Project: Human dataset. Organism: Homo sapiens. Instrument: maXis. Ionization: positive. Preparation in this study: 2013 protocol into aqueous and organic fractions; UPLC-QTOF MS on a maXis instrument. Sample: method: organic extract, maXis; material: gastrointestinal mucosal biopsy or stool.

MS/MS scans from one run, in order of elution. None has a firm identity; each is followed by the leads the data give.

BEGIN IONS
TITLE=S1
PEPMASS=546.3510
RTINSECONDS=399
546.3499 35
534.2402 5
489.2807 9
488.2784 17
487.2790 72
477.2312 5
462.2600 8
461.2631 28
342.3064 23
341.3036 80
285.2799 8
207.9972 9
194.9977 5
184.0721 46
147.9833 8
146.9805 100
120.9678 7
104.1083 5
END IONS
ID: Ion C26H54NNaO7P+, likely [M+Na]+ of C26H54NO7P; structure open. Likely class: Glycerophospholipids.
Peaks: 120.9678 C2H2O4P+ | 146.9805 C2H5NaO4P+ | 207.9972 C3H8NNaO6P+ | 341.3036 C21H41O3+ | 461.2631 C21H43NaO7P+ | 462.2600 C20H42NNaO7P+ | 487.2790 C23H45NaO7P+ | 546.3499 C26H54NNaO7P+ precursor

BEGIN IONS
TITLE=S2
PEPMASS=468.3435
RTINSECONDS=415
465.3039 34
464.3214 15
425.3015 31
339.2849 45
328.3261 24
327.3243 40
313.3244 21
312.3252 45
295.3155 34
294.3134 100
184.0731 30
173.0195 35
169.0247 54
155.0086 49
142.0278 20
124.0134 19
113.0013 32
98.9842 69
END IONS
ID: Tentative composition C23H51NO6P+. A better scan would help confirm this.
Peaks: 98.9842 H4O4P+ | 155.0086 C3H8O5P+ | 169.0247 C4H10O5P+ | 173.0195 C3H10O6P+ | 294.3134 C20H40N+ | 312.3252 C20H42NO+ | 327.3243 C21H43O2+ | 339.2849 C21H39O3+ | 425.3015 C21H46O6P+

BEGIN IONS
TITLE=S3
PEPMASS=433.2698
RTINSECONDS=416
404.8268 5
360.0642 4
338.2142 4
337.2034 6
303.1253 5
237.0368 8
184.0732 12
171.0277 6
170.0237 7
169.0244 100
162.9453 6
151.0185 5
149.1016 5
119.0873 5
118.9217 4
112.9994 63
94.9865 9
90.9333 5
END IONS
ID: Tentative composition C22H42O6P+.
Structure candidates for C22H41O6P [M+H]+, most likely first: 0.34 CCCCCCCCC=CCCCCCCCC(=O)OCC1COP(=O)(OC)O1 | 0.66 none of these
Peaks: 112.9994 CH6O4P+ | 169.0244 C4H10O5P+

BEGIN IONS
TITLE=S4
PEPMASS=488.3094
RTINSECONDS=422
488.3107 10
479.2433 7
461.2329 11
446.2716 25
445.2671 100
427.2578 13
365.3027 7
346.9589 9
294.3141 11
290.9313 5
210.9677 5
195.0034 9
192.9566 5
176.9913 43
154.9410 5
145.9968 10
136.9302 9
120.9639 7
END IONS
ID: A weak lead: LPE O-18:1, C23H48NO6P, [M+Na]+.
Peaks: 145.9968 C2H6NNaO3P+ | 176.9913 C3H7NaO5P+ | 294.3141 C20H40N+ | 365.3027 C21H42NaO3+ | 427.2578 C21H41NaO5P+ | 445.2671 C21H43NaO6P+ | 488.3107 C23H48NNaO6P+ precursor

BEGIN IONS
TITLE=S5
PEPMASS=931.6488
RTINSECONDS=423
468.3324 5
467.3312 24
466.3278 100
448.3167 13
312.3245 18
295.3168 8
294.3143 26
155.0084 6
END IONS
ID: Tentative composition C46H97N2O12P2+.
Peaks: 294.3143 C20H40N+ | 312.3245 C20H42NO+

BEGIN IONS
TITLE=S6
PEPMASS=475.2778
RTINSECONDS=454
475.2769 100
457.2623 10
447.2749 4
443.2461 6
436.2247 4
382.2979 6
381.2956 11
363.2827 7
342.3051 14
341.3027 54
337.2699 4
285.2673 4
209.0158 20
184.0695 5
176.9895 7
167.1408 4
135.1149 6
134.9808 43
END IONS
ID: Tentatively CCCCCCCCCCCCCCCCCC(=O)OCC(O)COP(=O)(O)OC or a related isomer (C22H45O7P, [M+Na]+). Likely class: Glycerophospholipids.
Structure candidates for C22H45O7P [M+Na]+, most likely first: 0.67 CCCCCCCCCCCCCCCCCC(=O)OCC(O)COP(=O)(O)OC | 0.33 none of these
Peaks: 134.9808 CH5NaO4P+ | 341.3027 C21H41O3+ | 363.2827 C21H40NaO3+ | 381.2956 C21H42NaO4+ | 457.2623 C22H43NaO6P+ | 475.2769 C22H45NaO7P+ precursor

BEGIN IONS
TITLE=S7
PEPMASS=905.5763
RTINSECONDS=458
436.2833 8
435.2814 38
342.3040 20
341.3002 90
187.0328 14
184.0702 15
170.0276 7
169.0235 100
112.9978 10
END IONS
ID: Composition C44H91O14P2+; not identified further.

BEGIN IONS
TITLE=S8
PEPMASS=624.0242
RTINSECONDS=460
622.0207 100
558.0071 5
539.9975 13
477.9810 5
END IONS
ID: Reads as inorganic or metal-containing ion. A better scan would help confirm this.

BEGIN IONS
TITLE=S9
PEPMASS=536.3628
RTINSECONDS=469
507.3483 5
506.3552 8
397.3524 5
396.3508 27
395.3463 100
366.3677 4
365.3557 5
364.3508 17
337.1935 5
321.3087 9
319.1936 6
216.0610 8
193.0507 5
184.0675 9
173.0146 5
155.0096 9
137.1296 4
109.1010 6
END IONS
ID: Neutral losses: C2H8NO4P to 395.3463. By mass alone: 109.1010 C8H13+.

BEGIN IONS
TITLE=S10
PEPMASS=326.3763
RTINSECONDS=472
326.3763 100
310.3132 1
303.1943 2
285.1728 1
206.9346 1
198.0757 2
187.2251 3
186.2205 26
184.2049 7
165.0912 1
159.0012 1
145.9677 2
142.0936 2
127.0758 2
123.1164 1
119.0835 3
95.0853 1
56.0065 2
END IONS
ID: Tentatively Didecyl-dimethylammonium, CCCCCCCCCC[N+](C)(C)CCCCCCCCCC or a related isomer (C22H48N, [M]+).
Structure candidates for C22H48N [M]+, most likely first: 0.58 Didecyl-dimethylammonium, CCCCCCCCCC[N+](C)(C)CCCCCCCCCC | 0.42 none of these
Peaks: 184.2049 C12H26N+ | 186.2205 C12H28N+ | 326.3763 C22H48N+ precursor

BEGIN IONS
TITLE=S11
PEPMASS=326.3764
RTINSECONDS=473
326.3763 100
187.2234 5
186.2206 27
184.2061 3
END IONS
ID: Tentatively Didecyl-dimethylammonium, CCCCCCCCCC[N+](C)(C)CCCCCCCCCC or a related isomer (C22H48N, [M]+). Likely class: Organonitrogen compounds.
Structure candidates for C22H48N [M]+, most likely first: 0.58 Didecyl-dimethylammonium, CCCCCCCCCC[N+](C)(C)CCCCCCCCCC | 0.42 none of these
Peaks: 184.2061 C12H26N+ | 186.2206 C12H28N+ | 326.3763 C22H48N+ precursor

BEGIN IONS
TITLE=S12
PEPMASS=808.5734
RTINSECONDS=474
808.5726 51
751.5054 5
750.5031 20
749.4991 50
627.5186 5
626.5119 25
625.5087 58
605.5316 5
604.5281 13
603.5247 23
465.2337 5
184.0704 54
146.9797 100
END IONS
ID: Tentative composition C44H84NNaO8P+. This ion alone may not settle the call.
Peaks: 146.9797 C2H5NaO4P+ | 465.2337 C23H39NaO6P+ | 749.4991 C41H75NaO8P+ | 808.5726 C44H84NNaO8P+ precursor

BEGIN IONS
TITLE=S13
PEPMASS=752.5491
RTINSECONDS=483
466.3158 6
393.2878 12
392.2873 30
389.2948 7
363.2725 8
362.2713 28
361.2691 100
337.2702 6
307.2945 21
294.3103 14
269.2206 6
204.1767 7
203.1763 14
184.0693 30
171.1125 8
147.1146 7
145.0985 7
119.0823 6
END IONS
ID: Composition C43H79NO7P+; not identified further. A better scan would help confirm this.
Peaks: 147.1146 C11H15+ | 337.2702 C21H37O3+ | 361.2691 C23H37O3+ | 392.2873 C20H43NO4P+

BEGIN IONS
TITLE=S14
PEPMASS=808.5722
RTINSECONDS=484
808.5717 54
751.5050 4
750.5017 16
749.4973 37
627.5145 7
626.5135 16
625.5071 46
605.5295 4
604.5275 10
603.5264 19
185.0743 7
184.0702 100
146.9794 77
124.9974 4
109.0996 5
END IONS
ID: Tentative composition C42H83NO11P+. A better scan would help confirm this.
Structure candidates for C42H82NO11P [M+H]+, most likely first: 0.35 CCCCCCCCCCCCCCCC(=O)OCC(COP(=O)([O-])OCC[N+](C)(C)C)OC(=O)CCCCCCCC1OOC(CCCCCCCC)O1 | 0.65 none of these
Peaks: 109.0996 C8H13+ | 604.5275 C38H70NO4+ | 749.4973 C39H74O11P+ | 808.5717 C42H83NO11P+ precursor

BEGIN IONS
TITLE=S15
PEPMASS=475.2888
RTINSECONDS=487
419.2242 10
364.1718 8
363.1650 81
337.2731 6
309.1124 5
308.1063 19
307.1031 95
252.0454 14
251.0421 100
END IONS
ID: Tentative composition C28H40N2NaO3+. A better scan would help confirm this.
Peaks: 307.1031 C16H16N2NaO3+ | 337.2731 C21H37O3+ | 363.1650 C20H24N2NaO3+ | 419.2242 C24H32N2NaO3+

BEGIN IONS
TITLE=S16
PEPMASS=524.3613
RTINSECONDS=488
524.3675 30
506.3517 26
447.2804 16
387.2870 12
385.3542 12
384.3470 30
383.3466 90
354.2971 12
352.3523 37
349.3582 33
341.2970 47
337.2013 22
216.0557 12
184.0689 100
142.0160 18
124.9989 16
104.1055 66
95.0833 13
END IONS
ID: Neutral losses: H2O to 506.3517. By mass alone: 104.1055 C5H14NO+. Commonly read as 104.1055 (choline), though other structures fit.

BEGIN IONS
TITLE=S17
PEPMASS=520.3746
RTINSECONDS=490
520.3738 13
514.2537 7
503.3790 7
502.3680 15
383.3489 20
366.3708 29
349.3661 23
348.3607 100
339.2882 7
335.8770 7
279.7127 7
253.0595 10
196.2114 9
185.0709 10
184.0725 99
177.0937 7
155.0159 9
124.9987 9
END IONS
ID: Tentative composition C27H55NO6P+.
Peaks: 124.9987 C2H6O4P+ | 339.2882 C21H39O3+ | 348.3607 C24H46N+ | 366.3708 C24H48NO+ | 383.3489 C24H47O3+ | 520.3738 C27H55NO6P+ precursor

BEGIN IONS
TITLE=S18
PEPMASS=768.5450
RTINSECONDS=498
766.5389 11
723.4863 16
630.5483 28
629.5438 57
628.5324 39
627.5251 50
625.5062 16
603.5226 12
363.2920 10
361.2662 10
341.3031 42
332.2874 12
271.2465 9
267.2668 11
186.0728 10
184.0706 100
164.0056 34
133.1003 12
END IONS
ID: Tentative composition C43H79NO8P+. Likely class: Glycerophospholipids.
Peaks: 133.1003 C10H13+ | 267.2668 C18H35O+ | 341.3031 C21H41O3+ | 723.4863 C41H72O8P+

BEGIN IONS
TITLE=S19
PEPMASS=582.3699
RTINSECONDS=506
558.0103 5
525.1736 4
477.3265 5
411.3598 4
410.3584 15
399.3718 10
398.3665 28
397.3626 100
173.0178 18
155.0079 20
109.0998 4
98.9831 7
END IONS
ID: A weak lead: LPS 22:0, C28H56NO9P, [M+H]+. A better scan would help confirm this.
Peaks: 98.9831 H4O4P+ | 109.0998 C8H13+ | 397.3626 C25H49O3+ | 410.3584 C25H48NO3+

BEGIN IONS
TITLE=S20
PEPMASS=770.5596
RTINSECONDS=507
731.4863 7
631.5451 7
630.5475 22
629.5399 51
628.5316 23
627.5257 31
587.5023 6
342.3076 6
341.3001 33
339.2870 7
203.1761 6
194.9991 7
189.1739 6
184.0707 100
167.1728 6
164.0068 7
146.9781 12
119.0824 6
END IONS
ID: Composition C43H81NO8P+; not identified further. Likely class: Glycerophospholipids. A better scan would help confirm this.
Peaks: 339.2870 C21H39O3+ | 341.3001 C21H41O3+ | 587.5023 C38H67O4+

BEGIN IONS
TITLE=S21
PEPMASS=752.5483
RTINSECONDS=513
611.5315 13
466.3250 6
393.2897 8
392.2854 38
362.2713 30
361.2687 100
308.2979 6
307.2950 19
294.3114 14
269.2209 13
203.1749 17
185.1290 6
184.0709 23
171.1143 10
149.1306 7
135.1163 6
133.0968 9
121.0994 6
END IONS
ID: Tentative composition C43H79NO7P+. A better scan would help confirm this.
Peaks: 121.0994 C9H13+ | 135.1163 C10H15+ | 149.1306 C11H17+ | 171.1143 C13H15+ | 294.3114 C20H40N+ | 307.2950 C21H39O+ | 361.2687 C23H37O3+ | 466.3250 C23H49NO6P+

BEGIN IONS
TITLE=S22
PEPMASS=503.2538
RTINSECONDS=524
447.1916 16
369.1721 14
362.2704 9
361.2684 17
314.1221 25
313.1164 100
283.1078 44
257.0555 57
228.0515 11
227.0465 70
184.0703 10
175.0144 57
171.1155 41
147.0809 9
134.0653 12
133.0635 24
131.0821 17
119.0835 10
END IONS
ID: Tentative composition C28H40O6P+.
Peaks: 119.0835 C9H11+ | 133.0635 C9H9O+ | 147.0809 C10H11O+ | 171.1155 C13H15+ | 175.0144 C6H8O4P+ | 257.0555 C11H14O5P+ | 283.1078 C14H20O4P+ | 313.1164 C15H22O5P+ | 361.2684 C23H37O3+ | 447.1916 C24H32O6P+

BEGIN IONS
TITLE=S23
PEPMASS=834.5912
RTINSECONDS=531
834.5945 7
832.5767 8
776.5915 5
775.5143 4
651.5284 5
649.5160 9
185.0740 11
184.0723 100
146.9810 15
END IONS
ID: A weak lead: PC 40:6, C48H84NO8P, [M+H]+.
Peaks: 776.5915 C46H83NO6P+ | 834.5945 C48H85NO8P+ precursor

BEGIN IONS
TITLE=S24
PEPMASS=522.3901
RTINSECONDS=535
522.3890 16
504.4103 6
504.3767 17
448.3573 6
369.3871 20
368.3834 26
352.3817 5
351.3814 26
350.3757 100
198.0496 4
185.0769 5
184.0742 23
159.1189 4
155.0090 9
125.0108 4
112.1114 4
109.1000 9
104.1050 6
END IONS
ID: Probably LPE O-22:1, C27H56NO6P, as [M+H]+. A better scan would help confirm this.
Peaks: 104.1050 C5H14NO+ | 109.1000 C8H13+ | 112.1114 C7H14N+ | 155.0090 C3H8O5P+ | 198.0496 C5H13NO5P+ | 350.3757 C24H48N+ | 368.3834 C24H50NO+ | 504.3767 C27H55NO5P+ | 522.3890 C27H57NO6P+ precursor

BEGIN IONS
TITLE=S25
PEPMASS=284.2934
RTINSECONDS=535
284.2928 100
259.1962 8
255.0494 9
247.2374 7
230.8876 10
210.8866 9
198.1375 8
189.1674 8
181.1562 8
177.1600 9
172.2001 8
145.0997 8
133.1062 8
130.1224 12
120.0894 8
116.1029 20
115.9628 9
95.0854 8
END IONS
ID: Tentative composition C18H38NO+. A better scan would help confirm this.
